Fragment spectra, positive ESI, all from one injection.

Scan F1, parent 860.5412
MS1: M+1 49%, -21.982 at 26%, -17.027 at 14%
385.2724:100[C18H42O6P+] 361.2725:83 677.4733:30 801.4647:25 93.0701:10[C7H9+] 203.1790:10[C15H23+] 119.0855:9[C9H11+] 95.0859:9[C7H11+] 184.0726:9[C5H15NO4P+] 91.0546:9[C7H7+] 81.0702:8[C6H9+] 860.5329:8 79.0547:8[C6H7+] 86.0968:8[C5H12N+]
Interpretation: C48H79NO10P+; most likely C48H78NO10P as [M+H]+. No structure assigned. (p = 0.90). Elutes at 5.9 min. CE 25.

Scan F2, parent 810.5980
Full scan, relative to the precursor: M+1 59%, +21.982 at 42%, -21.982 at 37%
184.0729:100[C5H15NO4P+] 627.4544:31 751.4448:16 86.0966:10[C5H12N+] 146.9813:4 124.9995:2
Interpretation: C46H85NO8P+; most likely C46H84NO8P as [M+H]+. No structure assigned. (p = 0.82). Elutes at 4.8 min. CE 25.

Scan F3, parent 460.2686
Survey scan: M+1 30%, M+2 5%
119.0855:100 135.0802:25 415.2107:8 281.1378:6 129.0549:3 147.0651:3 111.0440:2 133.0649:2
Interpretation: Formula candidates: C26H38NO6+ (score 0.86, explains 86%). If C26H38NO6+: peaks explained: 415.2107 C24H31O6+, 281.1378 C15H21O5+, 135.0802 C9H11O+, 119.0855 C9H11+. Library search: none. Elutes at 4.0 min. CE 25.

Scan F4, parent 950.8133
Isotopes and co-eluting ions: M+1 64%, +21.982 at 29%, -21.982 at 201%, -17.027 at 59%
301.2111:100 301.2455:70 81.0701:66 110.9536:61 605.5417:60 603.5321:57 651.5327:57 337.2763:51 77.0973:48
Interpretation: Ion formula probably C59H109NNaO6+. Another ion of the same compound would help confirm this. Elutes at 5.6 min. CE 25.

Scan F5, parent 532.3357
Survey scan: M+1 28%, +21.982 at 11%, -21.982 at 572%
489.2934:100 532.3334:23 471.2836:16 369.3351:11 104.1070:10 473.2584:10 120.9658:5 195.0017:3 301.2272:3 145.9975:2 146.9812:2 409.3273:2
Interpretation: Composition C25H52NNaO7P+; not identified further. This scan alone may not settle the call. Elutes at 4.1 min. CE 25.

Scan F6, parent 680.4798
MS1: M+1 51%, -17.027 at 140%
607.3890:100 551.3272:97[C34H48O4P+ (C8H19N lost)] 495.2643:75[C30H40O4P+ (C12H27N lost)] 663.4547:55[C42H64O4P+ (NH3 lost)] 184.0728:14[C5H15NO4P+] 439.2009:14 342.2389:11 340.2275:8 341.2363:8 334.7509:8 431.0663:7 339.2222:7 373.2851:7 336.3034:6
Interpretation: Composition C42H67NO4P+; not identified further. Likely class: Organic phosphoric acids and derivatives. (p = 0.91). Elutes at 4.3 min. CE 25.

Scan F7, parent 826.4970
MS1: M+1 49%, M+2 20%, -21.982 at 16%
826.4961:100[C42H78KNO10P+ (precursor)] 184.0728:14 329.2423:8 753.4758:5 432.1906:4[C18H36KNO6P+] 476.2184:2[C20H40KNO7P+] 750.5211:2 720.5096:2[C40H76KNO5P+ (C2H2O5 lost)] 456.1889:2 301.2085:1 742.5149:1[C39H78KNO7P+ (C3O3 lost)] 88.9977:1 724.5040:1 450.2038:1
Interpretation: Probably PS 36:2, C42H78NO10P, as [M+K]+. Another ion of the same compound would help confirm this. (p = 0.75). Elutes at 4.4 min. CE 25.

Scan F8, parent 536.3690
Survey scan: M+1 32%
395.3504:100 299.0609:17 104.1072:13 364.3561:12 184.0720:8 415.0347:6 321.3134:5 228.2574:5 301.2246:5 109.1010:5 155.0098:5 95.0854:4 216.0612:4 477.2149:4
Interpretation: Ion formula probably C27H55NO7P+. The call may need more than this one scan. Elutes at 4.2 min. CE 25.

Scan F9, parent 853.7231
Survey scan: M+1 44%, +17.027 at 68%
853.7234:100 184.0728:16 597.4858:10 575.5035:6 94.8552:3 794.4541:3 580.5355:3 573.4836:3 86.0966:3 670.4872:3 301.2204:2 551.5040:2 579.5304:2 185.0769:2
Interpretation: Fragments with one fitting formula: 86.0966 C5H12N+. No confident formula. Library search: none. Elutes at 5.9 min. CE 25.

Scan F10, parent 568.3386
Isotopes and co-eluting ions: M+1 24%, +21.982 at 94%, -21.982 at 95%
184.0729:100[C5H15NO4P+] 104.1071:8[C5H14NO+] 568.3315:6 86.0967:5[C5H12N+] 509.2594:3 146.9813:3 550.3293:2
Interpretation: Probably LPC 22:6, C30H50NO7P, as [M+H]+. (p = 0.84). Elutes at 5.9 min. CE 25.

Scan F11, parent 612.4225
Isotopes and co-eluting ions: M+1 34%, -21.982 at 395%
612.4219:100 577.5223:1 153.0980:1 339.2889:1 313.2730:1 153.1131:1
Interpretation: Ion formula probably C35H59NNaO6+. Another ion of the same compound would help confirm this. Elutes at 5.8 min. CE 25.

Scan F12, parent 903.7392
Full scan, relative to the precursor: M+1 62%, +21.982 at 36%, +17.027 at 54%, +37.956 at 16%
903.7388:100[C57H100NaO6+ (precursor)] 604.5362:23 603.5337:11 623.5006:9[C39H68NaO4+] 601.5173:8 621.4875:5 95.0858:5[C7H11+] 602.5244:5 81.0703:4[C6H9+] 606.5530:4 83.0857:4[C6H11+] 605.5491:3 599.5065:3[C39H67O4+] 109.1012:3[C8H13+]
Interpretation: Composition C57H100NaO6+; not identified further. Likely class: Glycerolipids. (p = 0.93). Elutes at 4.7 min. CE 25.

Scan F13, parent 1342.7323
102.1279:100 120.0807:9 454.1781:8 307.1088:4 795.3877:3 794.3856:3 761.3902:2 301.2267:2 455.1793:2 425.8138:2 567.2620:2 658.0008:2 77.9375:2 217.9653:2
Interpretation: Fragments with one fitting formula: 120.0807 C8H10N+, 102.1279 C6H16N+. No confident formula. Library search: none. Elutes at 5.0 min. CE 25.

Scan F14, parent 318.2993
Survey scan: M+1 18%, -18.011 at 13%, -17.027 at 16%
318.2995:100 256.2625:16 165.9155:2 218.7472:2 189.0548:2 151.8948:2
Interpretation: Ion formula probably C18H40NO3+. Elutes at 4.8 min. CE 25.

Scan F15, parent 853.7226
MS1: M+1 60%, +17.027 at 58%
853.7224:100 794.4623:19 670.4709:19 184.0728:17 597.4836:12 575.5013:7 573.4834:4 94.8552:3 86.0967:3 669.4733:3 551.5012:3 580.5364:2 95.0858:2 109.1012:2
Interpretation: Fragments with one fitting formula: 109.1012 C8H13+, 95.0858 C7H11+, 86.0967 C5H12N+. No confident formula. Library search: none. Elutes at 4.2 min. CE 25.

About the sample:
Species: Mus musculus
Instrument: Thermo Q Exactive Plus Orbitrap
Study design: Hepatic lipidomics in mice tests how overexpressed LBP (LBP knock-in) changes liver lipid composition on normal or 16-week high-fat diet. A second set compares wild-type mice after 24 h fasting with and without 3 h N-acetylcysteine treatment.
Run details: genotype: wild type; material: liver; method: positive mode, reversed phase C18; treatment: 24 h fasting, no NAC; chromatography: Reversed phase; ACQUITY UPLC CSH C18 (100 x 2.1mm,1.7um)
Dataset: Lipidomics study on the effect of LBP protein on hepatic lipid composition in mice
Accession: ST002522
